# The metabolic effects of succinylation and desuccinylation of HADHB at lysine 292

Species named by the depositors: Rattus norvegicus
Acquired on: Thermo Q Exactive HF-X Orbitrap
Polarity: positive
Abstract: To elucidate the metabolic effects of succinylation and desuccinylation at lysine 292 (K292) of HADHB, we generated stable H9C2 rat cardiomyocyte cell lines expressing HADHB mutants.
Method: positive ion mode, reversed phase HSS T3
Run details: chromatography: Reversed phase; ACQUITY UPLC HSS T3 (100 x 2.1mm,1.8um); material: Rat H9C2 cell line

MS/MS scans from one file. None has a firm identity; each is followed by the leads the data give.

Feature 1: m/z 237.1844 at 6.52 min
163.0392 100
121.1020 99 C9H13+
155.9739 74
119.0860 52 C9H11+
161.1320 50 C12H17+ (C3H8O2 lost)
149.0237 48
95.0857 37 C7H11+
81.0703 34 C6H9+
201.1642 34 C15H21+ (2 H2O lost)
159.1176 32 C12H15+ (C3H10O2 lost)
109.1014 31 C8H13+
167.9945 31
107.0856 31 C8H11+
132.9589 28
ID: C15H25O2+; most likely C15H24O2 as [M+H]+. No structure assigned.

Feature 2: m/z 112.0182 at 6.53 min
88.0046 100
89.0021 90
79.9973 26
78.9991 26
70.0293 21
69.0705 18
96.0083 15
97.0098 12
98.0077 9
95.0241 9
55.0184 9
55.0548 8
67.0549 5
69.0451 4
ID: Unassigned.

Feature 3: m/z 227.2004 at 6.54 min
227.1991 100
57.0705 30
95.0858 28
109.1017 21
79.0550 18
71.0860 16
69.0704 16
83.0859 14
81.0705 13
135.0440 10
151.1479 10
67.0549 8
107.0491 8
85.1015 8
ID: Tentative formulas, best first: C14H27O2+ (69% of fragment height). Assuming C14H27O2+: assigned ions: 151.1479 C11H19+, 109.1017 C8H13+, 95.0858 C7H11+, 85.1015 C6H13+, 83.0859 C6H11+, 81.0705 C6H9+, 79.0550 C6H7+, 71.0860 C5H11+, 69.0704 C5H9+, 67.0549 C5H7+, 57.0705 C4H9+.

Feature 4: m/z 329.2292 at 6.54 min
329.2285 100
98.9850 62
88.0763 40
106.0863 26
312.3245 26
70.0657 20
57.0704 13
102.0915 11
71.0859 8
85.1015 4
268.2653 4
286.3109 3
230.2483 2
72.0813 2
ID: By mass alone: 106.0863 C4H12NO2+, 102.0915 C5H12NO+, 88.0763 C4H10NO+, 85.1015 C6H13+, 71.0859 C5H11+, 70.0657 C4H8N+, 57.0704 C4H9+.

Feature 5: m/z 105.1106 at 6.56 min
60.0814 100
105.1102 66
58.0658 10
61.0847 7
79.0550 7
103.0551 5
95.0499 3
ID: Tentatively Choline, C[N+](C)(C)CCO (C5H14NO, [M]+). What was isolated is the M+1 isotope of that ion.

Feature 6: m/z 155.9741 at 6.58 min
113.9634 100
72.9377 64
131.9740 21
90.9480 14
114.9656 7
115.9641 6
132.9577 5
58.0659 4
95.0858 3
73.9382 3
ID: Reads as inorganic or metal-containing ion.

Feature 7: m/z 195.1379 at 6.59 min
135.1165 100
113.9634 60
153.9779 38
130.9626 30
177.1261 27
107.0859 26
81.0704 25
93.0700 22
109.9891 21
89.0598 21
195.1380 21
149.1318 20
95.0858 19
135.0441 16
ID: C12H19O2+; most likely C12H18O2 as [M+H]+. No structure assigned.

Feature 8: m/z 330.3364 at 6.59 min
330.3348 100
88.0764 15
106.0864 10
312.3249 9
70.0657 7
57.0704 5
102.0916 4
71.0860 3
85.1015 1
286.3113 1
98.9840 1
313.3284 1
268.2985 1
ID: By mass alone: 106.0864 C4H12NO2+, 102.0916 C5H12NO+, 88.0764 C4H10NO+, 85.1015 C6H13+, 71.0860 C5H11+, 70.0657 C4H8N+, 57.0704 C4H9+.

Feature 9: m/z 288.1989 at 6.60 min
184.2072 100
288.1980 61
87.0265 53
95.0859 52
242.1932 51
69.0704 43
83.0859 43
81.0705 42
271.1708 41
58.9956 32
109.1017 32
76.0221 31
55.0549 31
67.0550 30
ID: Losses from the precursor: CH2O2 to 242.1932. By mass alone: 109.1017 C8H13+, 95.0859 C7H11+, 83.0859 C6H11+, 81.0705 C6H9+, 69.0704 C5H9+, 55.0549 C4H7+.

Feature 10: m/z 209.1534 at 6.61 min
209.1534 100 C13H21O2+ precursor
153.1281 11 C10H17O+ (C3H4O lost)
95.0859 10 C7H11+
57.0705 8 C4H9+
107.0859 7 C8H11+
135.1165 6 C10H15+ (C3H6O2 lost)
109.1018 6 C8H13+
125.0955 6 C8H13O+ (C5H8O lost)
121.1010 4 C9H13+ (C4H8O2 lost)
83.0860 4 C6H11+
149.1320 4 C11H17+ (C2H4O2 lost)
167.1425 3 C11H19O+ (C2H2O lost)
81.0706 3 C6H9+
111.0808 3 C7H11O+ (C6H10O lost)
ID: Composition C13H21O2+; not identified further. This scan alone may not settle the call.

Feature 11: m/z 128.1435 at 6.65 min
128.1435 100 C8H18N+ precursor
83.0859 42 C6H11+ (C2H7N lost)
82.0653 18
55.0548 17 C4H7+ (C4H11N lost)
95.0857 15
83.0607 13
67.0549 10 C5H7+ (C3H11N lost)
86.0970 10 C5H12N+ (C3H6 lost)
69.0705 9 C5H9+ (C3H9N lost)
112.0765 8
72.0811 7 C4H10N+ (C4H8 lost)
110.0609 5
100.0766 4
84.0453 4
ID: C8H18N+; most likely C8H17N as [M+H]+. No structure assigned.

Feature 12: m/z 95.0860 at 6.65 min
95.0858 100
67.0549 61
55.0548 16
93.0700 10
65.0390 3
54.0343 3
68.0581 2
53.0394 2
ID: Losses from the precursor: C2H4 to 67.0549. By mass alone: 93.0700 C7H9+, 67.0549 C5H7+, 55.0548 C4H7+.

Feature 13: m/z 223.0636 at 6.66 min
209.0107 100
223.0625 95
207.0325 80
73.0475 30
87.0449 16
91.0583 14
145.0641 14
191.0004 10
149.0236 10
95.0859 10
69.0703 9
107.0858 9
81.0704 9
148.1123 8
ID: By mass alone: 107.0858 C8H11+, 95.0859 C7H11+, 81.0704 C6H9+, 69.0703 C5H9+.

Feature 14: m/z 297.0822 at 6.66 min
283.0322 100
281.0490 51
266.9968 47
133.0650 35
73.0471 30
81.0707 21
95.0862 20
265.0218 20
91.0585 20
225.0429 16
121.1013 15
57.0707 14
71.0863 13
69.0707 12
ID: Reads as metal adduct ion.

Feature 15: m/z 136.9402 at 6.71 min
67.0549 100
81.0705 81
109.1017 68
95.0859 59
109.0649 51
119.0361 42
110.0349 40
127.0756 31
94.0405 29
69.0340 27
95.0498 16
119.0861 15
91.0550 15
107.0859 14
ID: No confident match or formula.

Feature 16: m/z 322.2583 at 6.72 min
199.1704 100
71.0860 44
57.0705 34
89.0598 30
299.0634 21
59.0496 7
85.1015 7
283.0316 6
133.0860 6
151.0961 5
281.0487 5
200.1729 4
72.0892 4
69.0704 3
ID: C16H36NO5+; most likely C16H32O5 as [M+NH4]+. No structure assigned. Some main peaks are unassigned, so the spectrum may be mixed.

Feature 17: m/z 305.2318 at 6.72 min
199.1704 100 C12H23O2+
71.0861 7 C5H11+
200.1729 6
91.0543 5 C7H7+
57.0706 4 C4H9+
89.0600 4 C4H9O2+
85.1016 4 C6H13+
95.0859 4
83.0861 4
81.0706 4
ID: Tentative composition C16H33O5+.

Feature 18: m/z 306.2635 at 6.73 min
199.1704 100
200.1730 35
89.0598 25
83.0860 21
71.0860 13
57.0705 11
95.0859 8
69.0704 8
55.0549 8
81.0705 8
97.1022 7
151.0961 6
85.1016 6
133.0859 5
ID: Composition C16H36NO4+; not identified further. This ion alone may not settle the call. Some main peaks are unassigned, so the spectrum may be mixed.

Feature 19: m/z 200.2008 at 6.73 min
200.2003 100 C12H26NO+ precursor
71.0860 29 C5H11+
57.0705 28 C4H9+
88.0764 19 C4H10NO+
85.1015 16 C6H13+
95.0859 13 C7H11+
81.0705 11 C6H9+
102.0916 10 C5H12NO+ (C7H14 lost)
69.0704 7 C5H9+
73.0287 6
72.0892 5
74.0605 5 C3H8NO+
67.0549 5 C5H7+
96.0891 4
ID: Likely Dodecanamide, CCCCCCCCCCCC(N)=O or a close isomer (C12H25NO, [M+H]+). Likely class: Fatty Acyls.
Possible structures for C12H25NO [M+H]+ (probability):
Dodecanamide, CCCCCCCCCCCC(N)=O 73%
something else 27%

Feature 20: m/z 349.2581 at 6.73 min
199.1703 100 C12H23O2+
200.1730 5
71.0860 5 C5H11+
89.0598 4
95.0859 3
57.0705 3
ID: Tentatively 2-[2-[2-(2-hydroxyethoxy)ethoxy]ethoxy]ethyl decanoate, CCCCCCCCCC(=O)OCCOCCOCCOCCO (C18H36O6, [M+H]+). Likely class: Fatty Acyls.
Possible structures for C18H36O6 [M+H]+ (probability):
2-[2-[2-(2-hydroxyethoxy)ethoxy]ethoxy]ethyl decanoate, CCCCCCCCCC(=O)OCCOCCOCCOCCO 51%
something else 49%

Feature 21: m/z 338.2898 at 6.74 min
71.0861 100 C5H11+
57.0705 70 C4H9+
89.0599 46
135.0810 24 C9H11O+
205.1212 24
145.0641 20
151.0960 19 C6H15O4+
71.0500 16 C4H7O+
59.0497 16 C3H7O+
133.0860 14
69.0705 7 C5H9+
97.1020 6 C7H13+
83.0859 5 C6H11+
163.0754 5
ID: C17H40NO5+; most likely C17H36O5 as [M+NH4]+. No structure assigned.

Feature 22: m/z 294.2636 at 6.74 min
71.0860 100 C5H11+
57.0705 78 C4H9+
89.0606 63
107.0703 33 C4H11O3+
59.0495 17 C3H7O+
276.1423 14
220.0777 13
146.0688 13
151.0963 12 C6H15O4+
85.1015 11 C6H13+
145.0638 10
69.0703 8 C5H9+
133.0647 8
95.0858 7 C7H11+
ID: [M+NH4]+ of C15H32O4; a weak lead is 2-[2-(2-nonoxyethoxy)ethoxy]ethanol, CCCCCCCCCOCCOCCOCCO or something close to it. Likely class: Organooxygen compounds.
Possible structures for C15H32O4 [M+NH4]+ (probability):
2-[2-(2-nonoxyethoxy)ethoxy]ethanol, CCCCCCCCCOCCOCCOCCO 26%
something else 74%

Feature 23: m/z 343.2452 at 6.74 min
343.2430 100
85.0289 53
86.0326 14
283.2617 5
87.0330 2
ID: By mass alone: 85.0289 C4H5O2+.

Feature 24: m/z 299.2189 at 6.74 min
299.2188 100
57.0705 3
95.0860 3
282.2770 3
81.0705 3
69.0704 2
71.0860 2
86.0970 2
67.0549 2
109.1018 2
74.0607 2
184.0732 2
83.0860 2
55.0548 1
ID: By mass alone: 95.0860 C7H11+, 86.0970 C5H12N+, 83.0860 C6H11+, 81.0705 C6H9+, 74.0607 C3H8NO+, 71.0860 C5H11+, 69.0704 C5H9+, 67.0549 C5H7+, 57.0705 C4H9+, 55.0548 C4H7+.

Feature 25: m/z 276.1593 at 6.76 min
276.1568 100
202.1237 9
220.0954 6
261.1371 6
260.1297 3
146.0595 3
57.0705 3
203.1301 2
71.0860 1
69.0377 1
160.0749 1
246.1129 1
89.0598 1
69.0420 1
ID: By mass alone: 89.0598 C4H9O2+, 71.0860 C5H11+, 57.0705 C4H9+.

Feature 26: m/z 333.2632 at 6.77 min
91.0550 100 C7H7+
119.0861 43 C9H11+
89.0606 40
58.0659 39
83.0858 38 C6H11+
240.2668 35
55.0547 17 C4H7+
276.1568 17
69.0703 12 C5H9+
97.1020 12 C7H13+
133.0860 9
256.0032 9
57.0704 9 C4H9+
241.2732 8
ID: Tentative composition C18H37O5+. This spectrum alone may not be enough to confirm it.

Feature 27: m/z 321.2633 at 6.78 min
145.0640 100
71.0860 99 C5H11+
57.0705 79 C4H9+
89.0606 57
59.0496 17 C3H7O+
163.0751 15
135.0810 13 C9H11O+
133.0859 11
151.0958 10
85.1015 7 C6H13+
71.0499 6 C4H7O+
199.1702 5
146.0690 5
69.0704 4 C5H9+
ID: Tentative composition C17H37O5+. This ion alone may not settle the call.

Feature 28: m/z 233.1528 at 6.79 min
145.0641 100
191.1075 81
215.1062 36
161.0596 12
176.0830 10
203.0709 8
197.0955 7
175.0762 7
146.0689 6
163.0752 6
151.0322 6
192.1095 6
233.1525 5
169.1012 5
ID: Tentative composition C15H21O2+.

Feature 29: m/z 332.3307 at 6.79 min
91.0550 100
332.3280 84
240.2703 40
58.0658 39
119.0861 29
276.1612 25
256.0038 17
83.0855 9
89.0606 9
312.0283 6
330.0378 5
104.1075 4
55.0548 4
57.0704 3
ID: By mass alone: 119.0861 C9H11+, 91.0550 C7H7+, 83.0855 C6H11+.
